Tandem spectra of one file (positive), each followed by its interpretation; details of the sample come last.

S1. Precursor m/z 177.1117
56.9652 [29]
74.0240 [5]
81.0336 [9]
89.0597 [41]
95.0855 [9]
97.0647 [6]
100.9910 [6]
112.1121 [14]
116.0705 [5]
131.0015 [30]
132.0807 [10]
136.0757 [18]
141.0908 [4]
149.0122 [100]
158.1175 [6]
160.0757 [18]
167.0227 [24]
Likely formula C8H16O4 ([M+H]+, ion C8H17O4+). Much of the strong signal is not assigned to this ion. It comes off at 33 s.

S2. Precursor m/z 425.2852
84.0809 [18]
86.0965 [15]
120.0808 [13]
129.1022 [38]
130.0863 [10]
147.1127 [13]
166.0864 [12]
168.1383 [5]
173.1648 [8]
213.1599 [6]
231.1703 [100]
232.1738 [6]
Ranked ion formulas (unconfirmed): C19H41N2O8+ 0.12. Low-mass fragments fit 173.1648 C9H21N2O+, 147.1127 C6H15N2O2+, 130.0863 C6H12NO2+, 129.1022 C6H13N2O+, 120.0808 C8H10N+, 86.0965 C5H12N+, 84.0809 C5H10N+. It comes off at 33 s.

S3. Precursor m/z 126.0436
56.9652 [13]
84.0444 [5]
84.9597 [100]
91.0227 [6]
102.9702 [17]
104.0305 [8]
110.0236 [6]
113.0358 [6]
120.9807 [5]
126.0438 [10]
Low-mass fragments fit 110.0236 C5H4NO2+, 84.0444 C4H6NO+. It comes off at 33 s.

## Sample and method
Sample origin: Homo sapiens
Acquired on: Q Exactive
Study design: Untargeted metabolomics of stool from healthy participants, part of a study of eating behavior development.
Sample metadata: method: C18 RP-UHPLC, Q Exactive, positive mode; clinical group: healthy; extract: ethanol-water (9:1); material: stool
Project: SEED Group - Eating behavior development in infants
Keywords: Metabolomics
Accession: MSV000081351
